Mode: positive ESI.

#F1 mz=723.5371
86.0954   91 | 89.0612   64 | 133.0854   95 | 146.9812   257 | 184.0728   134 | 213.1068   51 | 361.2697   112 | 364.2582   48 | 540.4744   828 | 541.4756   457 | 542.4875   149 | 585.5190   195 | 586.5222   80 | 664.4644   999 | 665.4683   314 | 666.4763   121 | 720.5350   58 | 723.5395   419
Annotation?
The ion is C39H77N2NaO6P+. Confidence 0.99. Retention 564 s.

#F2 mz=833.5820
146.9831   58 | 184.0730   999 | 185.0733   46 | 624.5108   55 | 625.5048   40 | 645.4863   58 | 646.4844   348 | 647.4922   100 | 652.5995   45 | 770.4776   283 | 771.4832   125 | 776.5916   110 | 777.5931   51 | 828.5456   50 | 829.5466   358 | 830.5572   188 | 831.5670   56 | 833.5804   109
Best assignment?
Tentatively the lipid PC 40:7 (C48H82NO8P, [M+H]+). The selected precursor is its M+1 isotope peak. Confidence 0.70. Retention 565 s.

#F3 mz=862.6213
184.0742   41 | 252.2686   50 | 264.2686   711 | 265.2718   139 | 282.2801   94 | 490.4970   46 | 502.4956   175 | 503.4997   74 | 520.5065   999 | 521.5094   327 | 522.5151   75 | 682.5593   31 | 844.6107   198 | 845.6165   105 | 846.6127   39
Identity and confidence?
The ion is C46H88NO13+. A better scan would help confirm this. Retention 568 s.

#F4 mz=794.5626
79.0535   56 | 131.1093   43 | 133.0871   70 | 146.9816   64 | 184.0731   999 | 185.0788   79 | 297.1936   49 | 341.3059   49 [C21H41O3+] | 354.2686   59 | 540.4653   63 [C32H62NO5+] | 609.4816   83 | 651.5327   485 | 652.5337   350 | 653.5339   47 | 664.4680   51 | 666.4858   47 [C38H69NO6P+] | 723.5331   111 [C42H76O7P+] | 794.5617   78
Which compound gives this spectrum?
Tentative composition C45H81NO8P+. A better scan would help confirm this. Confidence 0.58. Retention 579 s.

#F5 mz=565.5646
105.0688   105 | 133.0629   242 | 145.1035   84 | 163.0745   68 | 164.9197   61 | 203.1407   86 | 237.1116   96 | 281.2959   177 [C18H37N2+] | 282.2801   880 [C18H36NO+] | 283.2778   188 | 299.3028   294 | 300.3074   114 | 309.3221   171 | 310.3110   999 [C20H40NO+] | 311.3127   189 | 327.3367   195 [C20H43N2O+] | 335.1462   64 | 563.3392   68
Annotation?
Tentatively N-[2-(hexadecanoylamino)ethyl]octadecanamide, CCCCCCCCCCCCCCCCCC(=O)NCCNC(=O)CCCCCCCCCCCCCCC or a related isomer (C36H72N2O2, [M+H]+). A better scan would help confirm this. Confidence 0.69. Retention 583 s.
Ranked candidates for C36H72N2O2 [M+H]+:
- N-[2-(hexadecanoylamino)ethyl]octadecanamide, CCCCCCCCCCCCCCCCCC(=O)NCCNC(=O)CCCCCCCCCCCCCCC, p=0.69
- not listed, p=0.31

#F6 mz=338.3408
69.0703   474 [C5H9+] | 71.0859   269 [C5H11+] | 79.0557   279 | 81.0706   420 [C6H9+] | 83.0855   999 [C6H11+] | 93.0693   508 [C7H9+] | 95.0848   493 | 97.0648   467 [C6H9O+] | 97.1008   565 [C7H13+] | 100.0759   315 [C5H10NO+] | 107.0855   228 [C8H11+] | 109.1016   412 [C8H13+] | 111.0809   232 [C7H11O+] | 114.0913   271 [C6H12NO+] | 121.1004   465 | 125.0958   242 [C8H13O+] | 135.1159   298 | 139.1130   210 [C9H15O+]
What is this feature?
Ion C22H44NO+, likely [M+H]+ of C22H43NO; structure open. Confidence 0.92. Retention 584 s.

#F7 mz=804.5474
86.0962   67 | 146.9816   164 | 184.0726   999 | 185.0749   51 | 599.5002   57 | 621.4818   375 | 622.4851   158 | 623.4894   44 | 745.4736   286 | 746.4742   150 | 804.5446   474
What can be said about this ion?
The ion is C44H80NNaO8P+. Retention 585 s.

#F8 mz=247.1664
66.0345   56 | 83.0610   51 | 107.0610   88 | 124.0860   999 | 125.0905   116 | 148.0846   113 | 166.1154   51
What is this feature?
The ion at 124.0860 would be the monomer if this is a proton-bound dimer. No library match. No formula scored well. Fragments with one fitting formula: 83.0610 C4H7N2+. Retention 589 s.

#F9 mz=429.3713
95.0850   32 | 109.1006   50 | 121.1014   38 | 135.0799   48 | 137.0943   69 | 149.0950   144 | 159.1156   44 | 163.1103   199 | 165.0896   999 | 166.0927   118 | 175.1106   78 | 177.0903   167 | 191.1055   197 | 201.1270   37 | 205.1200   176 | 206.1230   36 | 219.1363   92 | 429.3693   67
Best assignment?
The ion is C29H49O2+. A better scan would help confirm this. Retention 607 s.

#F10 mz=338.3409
69.0699   999 [C5H9+] | 79.0549   357 [C6H7+] | 81.0695   465 [C6H9+] | 83.0844   667 | 93.0685   377 | 95.0857   600 [C7H11+] | 97.0644   753 [C6H9O+] | 97.1005   505 | 100.0755   430 [C5H10NO+] | 107.0852   459 [C8H11+] | 109.1002   315 | 111.0803   501 [C7H11O+] | 114.0904   284 | 121.1001   604 | 125.0974   320 [C8H13O+] | 135.1166   368 [C10H15+] | 149.1310   392 | 163.1477   310
What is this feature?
Tentatively the lipid FA 22:1 amide (C22H43NO, [M+H]+). Confidence 0.53. Retention 614 s.

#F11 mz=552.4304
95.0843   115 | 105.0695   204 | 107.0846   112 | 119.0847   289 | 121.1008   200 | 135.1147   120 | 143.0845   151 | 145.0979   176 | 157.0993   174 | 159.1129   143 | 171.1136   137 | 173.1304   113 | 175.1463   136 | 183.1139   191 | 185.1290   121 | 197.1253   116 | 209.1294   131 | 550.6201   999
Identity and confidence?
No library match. No formula scored well. Fragments with one fitting formula: 145.0979 C6H13N2O2+, 121.1008 C9H13+, 105.0695 C8H9+. Retention 641 s.

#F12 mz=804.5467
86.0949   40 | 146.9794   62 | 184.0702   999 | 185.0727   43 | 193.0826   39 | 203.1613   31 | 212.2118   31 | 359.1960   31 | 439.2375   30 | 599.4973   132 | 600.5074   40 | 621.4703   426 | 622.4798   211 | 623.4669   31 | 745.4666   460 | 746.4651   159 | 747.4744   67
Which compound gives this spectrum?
Tentative composition C46H79NO8P+. A better scan would help confirm this. Retention 647 s.

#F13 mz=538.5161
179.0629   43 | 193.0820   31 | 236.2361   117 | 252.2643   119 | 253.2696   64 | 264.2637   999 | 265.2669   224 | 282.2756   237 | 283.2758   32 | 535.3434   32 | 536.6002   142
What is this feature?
The ion is C34H68NO3+. A better scan would help confirm this. Some main peaks are unassigned, so the spectrum may be mixed. Retention 647 s.

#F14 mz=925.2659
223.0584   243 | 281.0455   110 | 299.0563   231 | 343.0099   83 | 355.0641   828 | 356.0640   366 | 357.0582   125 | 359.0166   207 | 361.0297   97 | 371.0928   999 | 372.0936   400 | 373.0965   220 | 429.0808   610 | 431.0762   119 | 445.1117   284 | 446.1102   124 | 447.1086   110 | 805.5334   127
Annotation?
Reads as siloxane background ion. A better scan would help confirm this. Confidence 0.93. Retention 653 s.

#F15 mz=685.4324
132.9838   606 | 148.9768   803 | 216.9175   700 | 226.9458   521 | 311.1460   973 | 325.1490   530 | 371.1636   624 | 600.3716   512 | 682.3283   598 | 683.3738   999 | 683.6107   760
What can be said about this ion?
Tentative composition C42H63NaO4P+. Another ion of the same compound would help confirm this. Retention 668 s.

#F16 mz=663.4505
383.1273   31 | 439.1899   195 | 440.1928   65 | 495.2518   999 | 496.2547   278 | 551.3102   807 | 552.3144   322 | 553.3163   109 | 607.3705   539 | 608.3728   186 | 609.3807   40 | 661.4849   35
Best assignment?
The ion is C42H64O4P+. A better scan would help confirm this. Some main peaks are unassigned, so the spectrum may be mixed. Retention 675 s.

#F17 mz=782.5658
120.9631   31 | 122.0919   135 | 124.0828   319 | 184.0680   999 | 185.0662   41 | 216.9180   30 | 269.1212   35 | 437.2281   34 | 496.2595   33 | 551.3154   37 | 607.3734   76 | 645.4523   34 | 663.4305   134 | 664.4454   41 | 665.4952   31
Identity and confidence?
Tentative composition C44H81NO8P+. Some main peaks are unassigned, so the spectrum may be mixed. Retention 679 s.

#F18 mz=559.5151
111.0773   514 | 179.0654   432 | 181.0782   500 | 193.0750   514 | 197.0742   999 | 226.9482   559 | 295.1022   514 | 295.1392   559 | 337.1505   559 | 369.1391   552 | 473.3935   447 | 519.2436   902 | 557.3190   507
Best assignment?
The ion is C34H68N2NaO2+. Another ion of the same compound would help confirm this. Retention 684 s.

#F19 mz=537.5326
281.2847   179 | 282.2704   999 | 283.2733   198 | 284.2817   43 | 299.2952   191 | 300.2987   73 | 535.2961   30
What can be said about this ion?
The ion is C34H69N2O2+. A better scan would help confirm this. Some main peaks are unassigned, so the spectrum may be mixed. Retention 686 s.

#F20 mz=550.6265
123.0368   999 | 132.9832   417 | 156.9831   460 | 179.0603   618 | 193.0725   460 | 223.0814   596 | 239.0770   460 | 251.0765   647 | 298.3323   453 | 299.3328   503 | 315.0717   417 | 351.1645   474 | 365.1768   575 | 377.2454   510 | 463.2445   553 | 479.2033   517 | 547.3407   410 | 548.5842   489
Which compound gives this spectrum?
Tentative composition C38H80N+. A better scan would help confirm this. Retention 712 s.

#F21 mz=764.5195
164.0040   85 | 184.0690   45 | 385.2616   36 | 623.4824   999 [C37H68O5P+] | 624.4855   482 | 625.4880   109 | 626.4885   31 | 627.5135   46 [C37H72O5P+]
What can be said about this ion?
Tentative composition C43H75NO8P+. A better scan would help confirm this. Confidence 0.78. Retention 725 s.

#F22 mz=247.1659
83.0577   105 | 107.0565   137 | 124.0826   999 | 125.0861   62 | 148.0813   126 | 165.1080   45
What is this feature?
Tentative composition C12H19N6+. A better scan would help confirm this. Some main peaks are unassigned, so the spectrum may be mixed. Retention 729 s.

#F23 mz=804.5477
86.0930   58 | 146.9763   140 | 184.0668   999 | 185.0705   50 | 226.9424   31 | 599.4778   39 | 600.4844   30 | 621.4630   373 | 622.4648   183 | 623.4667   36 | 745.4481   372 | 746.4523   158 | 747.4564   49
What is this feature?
Tentative composition C46H79NO8P+. A better scan would help confirm this. Some main peaks are unassigned, so the spectrum may be mixed. Retention 730 s.

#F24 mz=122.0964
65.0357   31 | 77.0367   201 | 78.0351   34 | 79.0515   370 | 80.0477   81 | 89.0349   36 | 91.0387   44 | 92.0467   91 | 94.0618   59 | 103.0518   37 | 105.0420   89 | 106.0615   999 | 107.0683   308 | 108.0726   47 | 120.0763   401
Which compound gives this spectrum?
The ion is C8H12N+. A better scan would help confirm this. Some main peaks are unassigned, so the spectrum may be mixed. Retention 731 s.

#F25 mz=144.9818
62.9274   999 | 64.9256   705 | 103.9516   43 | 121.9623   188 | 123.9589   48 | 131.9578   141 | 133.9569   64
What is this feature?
Reads as inorganic or metal-containing ion. Confidence 0.80. Retention 731 s.

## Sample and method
Source: Homo sapiens
MS platform: maXis
Material: blood serum
Clinical group: inflammatory bowel disease
Study: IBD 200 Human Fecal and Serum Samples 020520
Tags: human, fecal, IBD
